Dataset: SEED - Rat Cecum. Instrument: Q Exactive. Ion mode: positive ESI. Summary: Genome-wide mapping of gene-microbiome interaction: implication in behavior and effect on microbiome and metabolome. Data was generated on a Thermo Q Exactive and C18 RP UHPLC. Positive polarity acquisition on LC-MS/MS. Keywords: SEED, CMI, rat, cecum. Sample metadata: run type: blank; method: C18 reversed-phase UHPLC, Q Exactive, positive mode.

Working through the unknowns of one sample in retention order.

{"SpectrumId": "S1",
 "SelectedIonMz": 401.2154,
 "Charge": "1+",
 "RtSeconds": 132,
 "peaks": [[83.0856, 999, "C6H11+"], [125.0960, 687, "C8H13O+"], [97.1011, 558, "C7H13+"], [175.0967, 398, "C8H15O4+"], [189.1115, 348, "C9H17O4+"], [55.0547, 344, "C4H7+"], [401.2171, 316, "C20H33O8+ (precursor)"], [111.0804, 297, "C7H11O+"], [157.0862, 175, "C8H13O3+"], [227.1281, 168, "C12H19O4+"], [107.0855, 151, "C8H11+"], [69.0703, 143, "C5H9+"], [123.0414, 126], [129.0548, 76, "C6H9O3+"], [93.0698, 74, "C7H9+"], [171.1014, 71, "C9H15O3+"], [213.1116, 67, "C11H17O4+"], [95.0855, 67, "C7H11+"], [201.1118, 67, "C10H17O4+"], [111.0446, 64, "C6H7O2+"], [101.0596, 62, "C5H9O2+"], [183.1024, 53], [67.0546, 52, "C5H7+"], [139.0758, 51, "C8H11O2+"], [79.0544, 48, "C6H7+"], [383.2096, 47], [81.0700, 44, "C6H9+"], [147.0650, 43, "C6H11O4+"]]}
ID: Tentative composition C20H33O8+. (p = 0.70)

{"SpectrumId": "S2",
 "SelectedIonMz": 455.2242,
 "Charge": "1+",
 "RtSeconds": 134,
 "peaks": [[455.2243, 999, "C21H36NaO9+ (precursor)"], [211.0939, 178, "C9H16NaO4+"], [267.1197, 130, "C12H20NaO5+"], [125.0960, 56, "C8H13O+"], [189.1119, 43, "C9H17O4+"], [245.1380, 36, "C12H21O5+"], [97.1010, 18, "C7H13+"], [171.1010, 13, "C9H15O3+"], [212.0965, 10]]}
ID: Tentative composition C21H36NaO9+.

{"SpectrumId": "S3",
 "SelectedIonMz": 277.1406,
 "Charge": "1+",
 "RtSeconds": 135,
 "peaks": [[277.1407, 999, "C14H22NaO4+ (precursor)"], [121.1011, 86, "C9H13+"], [95.0854, 79, "C7H11+"], [81.0699, 76, "C6H9+"], [93.0698, 72, "C7H9+"], [95.0491, 70, "C6H7O+"], [123.0801, 62, "C8H11O+"], [107.0854, 59, "C8H11+"], [135.1168, 56, "C10H15+"], [109.1010, 53, "C8H13+"], [67.0545, 48, "C5H7+"], [259.2052, 46], [105.0698, 45, "C8H9+"], [109.0647, 44, "C7H9O+"], [119.0851, 44, "C9H11+"], [69.0700, 41, "C5H9+"], [145.1013, 39, "C11H13+"], [79.0543, 39, "C6H7+"], [149.0961, 38, "C10H13O+"], [133.1012, 38, "C10H13+"], [91.0541, 37, "C7H7+"], [147.1167, 35, "C11H15+"], [57.0703, 34, "C4H9+"], [219.1739, 34], [135.0805, 33, "C9H11O+"], [137.0958, 33, "C9H13O+"], [83.0857, 33, "C6H11+"], [161.1321, 32, "C12H17+"], [165.1266, 32, "C11H17O+"], [71.0493, 31, "C4H7O+"], [131.0855, 30, "C10H11+"], [55.0547, 29, "C4H7+"], [97.0647, 25, "C6H9O+"], [149.1323, 25, "C11H17+"], [159.1163, 24, "C12H15+"], [151.1115, 24, "C10H15O+"]]}
ID: Ion C14H22NaO4+, likely [M+Na]+ of C14H22O4; structure open. (p = 0.86)

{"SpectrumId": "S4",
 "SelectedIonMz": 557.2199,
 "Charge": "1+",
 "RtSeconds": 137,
 "peaks": [[281.0992, 999, "C12H18NaO6+"], [195.0627, 915, "C8H12NaO4+"], [557.2190, 732, "C24H38NaO13+ (precursor)"], [367.1353, 587, "C16H24NaO8+"], [299.1096, 472, "C12H20NaO7+"], [213.0730, 357, "C8H14NaO5+"], [385.1483, 245, "C18H25O9+"], [453.1720, 147, "C20H30NaO10+"], [471.1826, 106, "C20H32NaO11+ (C4H6O2 lost)"], [282.1033, 88], [59.0496, 56, "C3H7O+"], [440.8160, 52], [373.3427, 47], [153.9246, 44], [220.0546, 42], [149.0620, 41], [80.9990, 41]]}
ID: [M+Na]+ of C24H38O13, probably CC(O)CC(=O)OC(C)CC(=O)OC(C)CC(=O)OC(C)CC(=O)OC(C)CC(=O)OC(C)CC(=O)O. (p = 0.79).
Possible structures for C24H38O13 [M+Na]+ (probability): CC(O)CC(=O)OC(C)CC(=O)OC(C)CC(=O)OC(C)CC(=O)OC(C)CC(=O)OC(C)CC(=O)O: 0.79; not listed: 0.21

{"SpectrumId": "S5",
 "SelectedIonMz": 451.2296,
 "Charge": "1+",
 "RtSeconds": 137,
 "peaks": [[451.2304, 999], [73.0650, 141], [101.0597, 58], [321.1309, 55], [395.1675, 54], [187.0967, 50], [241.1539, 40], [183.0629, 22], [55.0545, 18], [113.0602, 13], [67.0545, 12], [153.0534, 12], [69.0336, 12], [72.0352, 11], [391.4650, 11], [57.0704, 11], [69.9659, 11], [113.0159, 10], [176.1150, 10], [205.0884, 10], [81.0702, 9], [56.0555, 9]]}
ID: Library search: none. No formula scored well. Mass differences fit C4H8 to 395.1675. Small ions: 113.0602 C6H9O2+, 101.0597 C5H9O2+, 81.0702 C6H9+, 73.0650 C4H9O+, 69.0336 C4H5O+, 67.0545 C5H7+, 57.0704 C4H9+, 55.0545 C4H7+.

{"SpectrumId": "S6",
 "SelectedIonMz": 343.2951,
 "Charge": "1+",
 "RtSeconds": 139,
 "peaks": [[95.0158, 999], [240.2320, 950, "C15H30NO+"], [95.0854, 348, "C7H11+"], [325.2561, 331], [81.0700, 328, "C6H9+"], [77.0055, 269], [67.0545, 213, "C5H7+"], [308.2942, 197], [109.1011, 183, "C8H13+"], [69.0702, 174, "C5H9+"], [57.0703, 169, "C4H9+"], [83.0856, 149, "C6H11+"], [55.0547, 142, "C4H7+"], [326.3053, 104], [97.1012, 89, "C7H13+"], [241.2350, 87], [123.1164, 73, "C9H15+"], [121.1010, 64, "C9H13+"], [287.2032, 59], [93.0696, 58, "C7H9+"], [143.0101, 51], [107.0856, 49, "C8H11+"], [307.2452, 48], [135.1169, 47, "C10H15+"], [243.0992, 46], [117.0366, 46], [324.2412, 43]]}
ID: Ion formula C19H39N2O3+; adduct and structure open. Likely class: Carboxylic acids and derivatives. (p = 1.00)

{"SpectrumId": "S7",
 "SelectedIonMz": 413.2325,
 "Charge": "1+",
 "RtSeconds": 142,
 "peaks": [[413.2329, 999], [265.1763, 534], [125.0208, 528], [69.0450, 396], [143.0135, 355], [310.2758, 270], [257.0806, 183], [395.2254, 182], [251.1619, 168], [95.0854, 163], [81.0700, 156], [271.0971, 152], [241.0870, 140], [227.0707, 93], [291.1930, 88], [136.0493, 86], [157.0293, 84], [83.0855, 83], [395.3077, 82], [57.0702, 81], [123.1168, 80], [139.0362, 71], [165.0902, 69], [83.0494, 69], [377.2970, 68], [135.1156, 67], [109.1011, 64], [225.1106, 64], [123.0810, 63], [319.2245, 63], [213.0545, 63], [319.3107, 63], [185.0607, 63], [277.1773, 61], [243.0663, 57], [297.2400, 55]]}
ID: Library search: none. Candidate ion formulas, none certain: C18H33N6O3S+ (85% of fragment height). Small ions: 123.1168 C9H15+, 123.0810 C8H11O+, 109.1011 C8H13+, 95.0854 C7H11+, 83.0855 C6H11+, 83.0494 C5H7O+, 81.0700 C6H9+, 69.0450 C3H5N2+, 57.0702 C4H9+.

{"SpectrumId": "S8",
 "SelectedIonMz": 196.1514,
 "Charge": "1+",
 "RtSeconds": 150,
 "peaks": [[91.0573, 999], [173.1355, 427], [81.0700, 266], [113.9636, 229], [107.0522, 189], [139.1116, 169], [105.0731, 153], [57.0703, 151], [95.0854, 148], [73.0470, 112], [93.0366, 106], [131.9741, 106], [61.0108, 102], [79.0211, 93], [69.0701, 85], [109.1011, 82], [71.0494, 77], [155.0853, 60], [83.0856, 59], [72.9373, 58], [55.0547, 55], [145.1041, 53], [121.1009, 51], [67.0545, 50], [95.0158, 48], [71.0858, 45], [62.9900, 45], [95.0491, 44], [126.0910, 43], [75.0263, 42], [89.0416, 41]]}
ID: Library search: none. No formula scored well.

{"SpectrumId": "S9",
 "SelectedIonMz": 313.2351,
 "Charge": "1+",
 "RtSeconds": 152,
 "peaks": [[313.2354, 999, "C18H33O4+ (precursor)"], [268.2630, 222], [95.0855, 160, "C7H11+"], [57.0703, 116, "C4H9+"], [83.0856, 102, "C6H11+"], [109.1011, 97, "C8H13+"], [81.0699, 97, "C6H9+"], [69.0701, 82, "C5H9+"], [67.0544, 79, "C5H7+"], [95.0154, 63], [121.1009, 62, "C9H13+"], [97.1014, 61, "C7H13+"], [107.0854, 56, "C8H11+"], [71.0857, 54, "C5H11+"], [93.0698, 54, "C7H9+"], [277.2151, 50, "C18H29O2+ (2 H2O lost)"], [55.0547, 48, "C4H7+"], [119.0857, 44, "C9H11+"], [295.2283, 44], [145.1015, 41, "C11H13+"], [257.1178, 39], [135.1170, 39, "C10H15+"], [123.1168, 37, "C9H15+"], [85.1013, 36, "C6H13+"], [133.1015, 34, "C10H13+"], [79.0213, 34], [93.0369, 30], [125.0963, 30, "C8H13O+"], [147.1175, 28, "C11H15+"], [77.0056, 26], [111.0804, 17, "C7H11O+"], [149.1329, 17, "C11H17+"], [71.0495, 16, "C4H7O+"], [139.1112, 16, "C9H15O+"], [105.0699, 16, "C8H9+"], [137.1323, 15, "C10H17+"]]}
ID: Ion formula C18H33O4+; adduct and structure open. (p = 1.00)

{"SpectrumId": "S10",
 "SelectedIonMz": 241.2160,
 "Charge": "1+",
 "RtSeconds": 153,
 "peaks": [[241.2158, 999, "C15H29O2+ (precursor)"], [109.1011, 396, "C8H13+"], [81.0699, 379, "C6H9+"], [95.0854, 372, "C7H11+"], [123.1166, 218, "C9H15+"], [135.1166, 215], [69.0701, 209, "C5H9+"], [83.0855, 190, "C6H11+"], [67.0545, 185, "C5H7+"], [149.1323, 159], [57.0703, 150, "C4H9+"], [93.0697, 139, "C7H9+"], [97.1011, 137, "C7H13+"], [71.0493, 133, "C4H7O+"], [107.0853, 131, "C8H11+"], [85.0648, 130, "C5H9O+"], [121.1012, 130, "C9H13+"], [55.0547, 125, "C4H7+"], [57.0339, 113, "C3H5O+"], [205.1947, 101, "C15H25+ (2 H2O lost)"], [158.1539, 96], [99.0802, 86, "C6H11O+"], [71.0858, 84, "C5H11+"], [200.2004, 82], [163.1481, 65, "C12H19+ (C3H10O2 lost)"], [113.0961, 64, "C7H13O+"], [79.0544, 63, "C6H7+"], [137.1324, 51, "C10H17+"], [85.1012, 47, "C6H13+"], [72.0446, 38], [151.1481, 36, "C11H19+ (C4H10O2 lost)"], [111.1164, 35, "C8H15+"], [223.2056, 31, "C15H27O+ (H2O lost)"], [59.0495, 31, "C3H7O+"], [185.1325, 29], [171.1167, 29]]}
ID: Ion C15H29O2+, likely [M+H]+ of C15H28O2; structure open. (p = 0.85)

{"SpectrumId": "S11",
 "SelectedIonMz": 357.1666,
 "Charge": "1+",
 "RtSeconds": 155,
 "peaks": [[357.1672, 999, "C19H26NaO5+ (precursor)"], [91.0574, 562], [73.0470, 248], [57.0703, 248, "C4H9+"], [83.0856, 197, "C6H11+"], [287.0065, 169], [81.0700, 168, "C6H9+"], [69.0701, 160, "C5H9+"], [95.0159, 155], [95.0853, 153, "C7H11+"], [97.1012, 152, "C7H13+"], [109.1011, 135, "C8H13+"], [71.0857, 123, "C5H11+"], [93.0542, 116, "C3H9O3+"], [287.1256, 106, "C15H20NaO4+ (C4H6O lost)"], [339.2339, 99], [97.0129, 98, "CH5O5+"], [55.0547, 92, "C4H7+"], [286.0090, 90], [121.1013, 88, "C9H13+"], [67.0546, 84, "C5H7+"], [135.1169, 72, "C10H15+"], [123.1167, 65, "C9H15+"], [119.0698, 65, "C5H11O3+"], [93.0700, 64, "C7H9+"], [93.0367, 61], [98.1044, 60], [285.0082, 60], [95.0337, 59, "C2H7O4+"], [111.1167, 58, "C8H15+"], [63.0076, 57, "CH3O3+"], [96.0157, 57], [77.0057, 55], [107.0856, 55, "C8H11+"], [85.1014, 52, "C6H13+"], [315.2945, 50]]}
ID: Tentative composition C19H26NaO5+. (p = 0.57)

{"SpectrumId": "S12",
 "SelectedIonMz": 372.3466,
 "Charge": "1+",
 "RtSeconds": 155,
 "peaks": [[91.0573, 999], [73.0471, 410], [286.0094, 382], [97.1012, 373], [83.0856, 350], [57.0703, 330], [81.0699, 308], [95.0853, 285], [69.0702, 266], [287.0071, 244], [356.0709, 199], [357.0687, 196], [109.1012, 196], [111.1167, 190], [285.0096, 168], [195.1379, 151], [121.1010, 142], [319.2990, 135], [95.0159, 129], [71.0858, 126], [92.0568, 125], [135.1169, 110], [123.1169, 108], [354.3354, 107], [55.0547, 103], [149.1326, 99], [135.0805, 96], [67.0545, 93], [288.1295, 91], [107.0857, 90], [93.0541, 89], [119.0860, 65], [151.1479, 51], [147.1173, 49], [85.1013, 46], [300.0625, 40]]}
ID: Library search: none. No formula scored well. Mass differences fit H2O to 354.3354. Small ions: 151.1479 C11H19+, 149.1326 C11H17+, 135.1169 C10H15+, 135.0805 C9H11O+, 123.1169 C9H15+, 121.1010 C9H13+, 119.0860 C9H11+, 111.1167 C8H15+, 109.1012 C8H13+, 107.0857 C8H11+, 97.1012 C7H13+, 95.0853 C7H11+, 93.0541 C3H9O3+, 83.0856 C6H11+, 81.0699 C6H9+, 71.0858 C5H11+, 69.0702 C5H9+, 67.0545 C5H7+, 57.0703 C4H9+, 55.0547 C4H7+.

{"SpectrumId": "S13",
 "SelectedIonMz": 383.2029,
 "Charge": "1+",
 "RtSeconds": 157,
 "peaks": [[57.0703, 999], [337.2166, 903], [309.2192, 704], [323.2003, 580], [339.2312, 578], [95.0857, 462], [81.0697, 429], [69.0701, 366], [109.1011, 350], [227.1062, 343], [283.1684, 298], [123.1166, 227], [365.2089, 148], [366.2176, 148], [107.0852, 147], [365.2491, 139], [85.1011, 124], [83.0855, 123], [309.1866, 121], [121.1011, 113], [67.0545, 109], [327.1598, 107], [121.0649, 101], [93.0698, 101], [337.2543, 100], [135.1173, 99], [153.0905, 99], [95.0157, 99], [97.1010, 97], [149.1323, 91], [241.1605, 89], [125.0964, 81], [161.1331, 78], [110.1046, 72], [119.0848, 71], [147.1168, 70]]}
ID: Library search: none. No formula scored well. Small ions: 149.1323 C11H17+, 147.1168 C11H15+, 135.1173 C10H15+, 125.0964 C8H13O+, 123.1166 C9H15+, 121.1011 C9H13+, 121.0649 C8H9O+, 119.0848 C9H11+, 109.1011 C8H13+, 107.0852 C8H11+, 97.1010 C7H13+, 95.0857 C7H11+, 93.0698 C7H9+, 85.1011 C6H13+, 83.0855 C6H11+, 81.0697 C6H9+, 69.0701 C5H9+, 67.0545 C5H7+, 57.0703 C4H9+.

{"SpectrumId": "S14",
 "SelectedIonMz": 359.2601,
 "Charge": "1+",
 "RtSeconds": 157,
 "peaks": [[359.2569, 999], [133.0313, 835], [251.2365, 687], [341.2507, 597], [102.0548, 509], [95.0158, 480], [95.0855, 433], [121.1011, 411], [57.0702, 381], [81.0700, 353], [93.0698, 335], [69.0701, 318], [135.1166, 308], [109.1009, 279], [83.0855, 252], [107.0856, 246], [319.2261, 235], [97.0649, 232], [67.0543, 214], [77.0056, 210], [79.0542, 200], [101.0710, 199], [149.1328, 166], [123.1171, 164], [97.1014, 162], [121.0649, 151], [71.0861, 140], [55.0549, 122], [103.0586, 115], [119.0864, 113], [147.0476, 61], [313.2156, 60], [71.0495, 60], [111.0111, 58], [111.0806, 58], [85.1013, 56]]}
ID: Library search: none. No formula scored well. Mass differences fit H2O to 341.2507. Small ions: 149.1328 C11H17+, 135.1166 C10H15+, 123.1171 C9H15+, 121.1011 C9H13+, 121.0649 C8H9O+, 111.0806 C7H11O+, 109.1009 C8H13+, 107.0856 C8H11+, 102.0548 C4H8NO2+, 101.0710 C4H9N2O+, 97.1014 C7H13+, 97.0649 C6H9O+, 95.0855 C7H11+, 93.0698 C7H9+, 85.1013 C6H13+, 83.0855 C6H11+, 81.0700 C6H9+, 79.0542 C6H7+, 71.0861 C5H11+, 71.0495 C4H7O+, 69.0701 C5H9+, 67.0543 C5H7+, 57.0702 C4H9+.

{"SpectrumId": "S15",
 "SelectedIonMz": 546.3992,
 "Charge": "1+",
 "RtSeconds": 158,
 "peaks": [[89.0597, 999], [133.0858, 596], [71.0858, 353, "C5H11+"], [121.0647, 348, "C8H9O+"], [85.1012, 235, "C6H13+"], [291.2312, 220, "C19H31O2+"], [165.0910, 220, "C10H13O2+"], [247.2053, 190, "C17H27O+"], [57.0703, 152, "C4H9+"], [177.1123, 141], [147.0803, 105, "C10H11O+"], [87.0440, 97, "C4H7O2+"], [403.2323, 95, "C20H35O8+"], [209.1172, 93, "C12H17O3+"], [149.0961, 67, "C10H13O+"], [529.3741, 59, "C29H53O8+ (NH3 lost)"], [135.0804, 43, "C9H11O+"]]}
ID: Tentatively CCCCCCCCCc1ccc(OCCOCCOCCOCCOCCOCCOCCO)cc1 or a related isomer (C29H52O8, [M+NH4]+). (p = 0.52).
Possible structures for C29H52O8 [M+NH4]+ (probability): CCCCCCCCCc1ccc(OCCOCCOCCOCCOCCOCCOCCO)cc1: 0.22; CCCCCCC(C)(C)c1ccc(OCCOCCOCCOCCOCCOCCOCCO)cc1: 0.18; not listed: 0.60
